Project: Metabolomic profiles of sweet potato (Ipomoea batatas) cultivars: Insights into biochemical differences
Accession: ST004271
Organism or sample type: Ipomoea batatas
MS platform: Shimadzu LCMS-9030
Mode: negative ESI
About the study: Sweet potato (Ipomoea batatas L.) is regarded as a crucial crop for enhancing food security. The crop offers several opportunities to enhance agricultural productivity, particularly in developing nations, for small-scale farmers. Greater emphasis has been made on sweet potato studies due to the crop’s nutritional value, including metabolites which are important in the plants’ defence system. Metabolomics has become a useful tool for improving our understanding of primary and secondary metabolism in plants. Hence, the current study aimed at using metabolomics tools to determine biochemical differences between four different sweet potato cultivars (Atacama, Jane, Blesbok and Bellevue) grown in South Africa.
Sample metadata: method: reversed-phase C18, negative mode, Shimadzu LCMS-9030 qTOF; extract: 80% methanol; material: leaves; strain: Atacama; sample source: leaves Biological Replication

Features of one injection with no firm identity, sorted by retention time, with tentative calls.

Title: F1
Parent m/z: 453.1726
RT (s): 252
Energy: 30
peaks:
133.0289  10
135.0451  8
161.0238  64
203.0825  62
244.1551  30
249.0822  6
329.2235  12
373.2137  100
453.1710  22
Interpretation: C21H29N2O7S-; most likely C21H30N2O7S as [M-H]-. No structure assigned. Confidence 0.82.
Possible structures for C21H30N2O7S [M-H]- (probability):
  O=C(CCCCCCCCCOS(=O)(=O)O)NC(Cc1c[nH]c2ccccc12)C(=O)O (in silico): 0.13
  CC(CCCCCCCC(=O)NC(Cc1c[nH]c2ccccc12)C(=O)O)OS(=O)(=O)O (in silico): 0.05
  other: 0.82
Peaks:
  133.0289 C8H5O2-
  135.0451 C8H7O2-
  161.0238 C9H5O3-
  203.0825 C11H11N2O2-
  244.1551 C12H22NO4-
  329.2235 C20H29N2O2-
  373.2137 C21H29N2O4- loss of SO3
  453.1710 C21H29N2O7S- (precursor)

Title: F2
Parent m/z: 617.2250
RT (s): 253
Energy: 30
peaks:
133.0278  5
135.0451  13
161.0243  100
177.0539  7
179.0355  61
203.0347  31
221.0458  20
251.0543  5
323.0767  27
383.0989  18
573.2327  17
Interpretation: C31H37O13-; most likely C31H38O13 as [M-H]-. No structure assigned. Confidence 0.81.
Peaks:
  135.0451 C8H7O2-
  161.0243 C9H5O3-
  179.0355 C9H7O4-
  203.0347 C11H7O4-
  221.0458 C11H9O5-
  323.0767 C15H15O8-
  383.0989 C17H19O10-
  573.2327 C30H37O11- loss of CO2

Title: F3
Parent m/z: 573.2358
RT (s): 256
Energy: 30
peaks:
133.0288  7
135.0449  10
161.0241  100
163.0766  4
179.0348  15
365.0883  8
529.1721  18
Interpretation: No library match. Candidate ion formulas, none certain: C30H37O11- 0.92. If right, neutral C30H38O11, [M-H]-. Under C30H37O11-: fragment formulas: 529.1721 C27H29O11-, 365.0883 C17H17O9-, 179.0348 C9H7O4-, 163.0766 C10H11O2-, 161.0241 C9H5O3-, 135.0449 C8H7O2-, 133.0288 C8H5O2-. The spectrum may be mixed.

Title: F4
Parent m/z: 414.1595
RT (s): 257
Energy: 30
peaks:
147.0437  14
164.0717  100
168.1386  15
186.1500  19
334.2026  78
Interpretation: C19H28NO7S-; most likely C19H29NO7S as [M-H]-. No structure assigned. Class: Carboxylic acids and derivatives. Confidence 0.89.
Possible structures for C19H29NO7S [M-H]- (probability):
  O=C(CCCCCCCCCOS(=O)(=O)O)NC(Cc1ccccc1)C(=O)O (in silico): 0.14
  other: 0.86
Peaks:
  164.0717 C9H10NO2-
  168.1386 C10H18NO-
  186.1500 C10H20NO2-
  334.2026 C19H28NO4- loss of SO3

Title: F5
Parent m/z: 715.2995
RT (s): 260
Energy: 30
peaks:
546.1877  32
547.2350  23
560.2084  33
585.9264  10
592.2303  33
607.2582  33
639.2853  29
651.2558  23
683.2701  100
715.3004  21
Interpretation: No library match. Candidate ion formulas, none certain: C38H43N4O10- 0.11. Losses from the precursor: CH4O to 683.2701.

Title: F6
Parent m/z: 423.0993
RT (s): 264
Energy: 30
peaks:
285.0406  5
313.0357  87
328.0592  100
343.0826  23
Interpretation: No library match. Candidate ion formulas, none certain: C17H19N4O7S- 0.32. The spectrum may be mixed.

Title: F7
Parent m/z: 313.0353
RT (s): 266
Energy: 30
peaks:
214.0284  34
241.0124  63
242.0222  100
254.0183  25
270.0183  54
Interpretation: Composition C16H9O7-; not identified further. A better scan would help confirm this.

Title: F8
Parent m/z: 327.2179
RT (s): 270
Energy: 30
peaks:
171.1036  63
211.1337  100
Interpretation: Likely the lipid FA 18:2;O3 (C18H32O5, [M-H]-). Confidence 0.72.
Peaks:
  211.1337 C12H19O3-
